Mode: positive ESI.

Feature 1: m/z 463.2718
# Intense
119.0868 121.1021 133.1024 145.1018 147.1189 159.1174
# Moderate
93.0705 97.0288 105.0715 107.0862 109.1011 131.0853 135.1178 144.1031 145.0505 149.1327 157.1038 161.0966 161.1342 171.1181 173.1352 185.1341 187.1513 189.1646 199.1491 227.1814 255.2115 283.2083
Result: Neutral losses: C6H12O6 to 283.2083. Fragments with one fitting formula: 159.1174 C12H15+, 149.1327 C11H17+, 145.1018 C11H13+, 131.0853 C10H11+, 121.1021 C9H13+, 109.1011 C8H13+, 107.0862 C8H11+, 97.0288 C5H5O2+, 93.0705 C7H9+. tR 278 s.

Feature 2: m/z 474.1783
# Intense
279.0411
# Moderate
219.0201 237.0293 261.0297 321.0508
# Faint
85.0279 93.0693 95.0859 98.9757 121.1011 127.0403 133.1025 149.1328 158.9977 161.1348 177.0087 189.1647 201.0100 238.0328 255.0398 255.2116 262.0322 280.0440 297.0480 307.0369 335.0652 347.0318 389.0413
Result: Fragments with one fitting formula: 121.1011 C9H13+. Candidate ion formulas, none certain: C21H32NO9S+ 0.15. tR 280 s.

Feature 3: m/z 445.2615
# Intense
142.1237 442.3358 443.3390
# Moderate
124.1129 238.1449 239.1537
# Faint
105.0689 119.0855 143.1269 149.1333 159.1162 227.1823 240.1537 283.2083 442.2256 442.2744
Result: Fragments with one fitting formula: 124.1129 C8H14N+, 119.0855 C9H11+. tR 285 s.

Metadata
Source given for the study: food metagenome
MS platform: maXis
Material: pepperonchini
Food type: Pepper_hot_chili_raw
Setting: food
Method: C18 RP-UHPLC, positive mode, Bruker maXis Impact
Extract: ethanol
Data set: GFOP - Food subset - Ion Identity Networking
Tags: GFOP, Food, FoodOmics, untargeted metabolomics
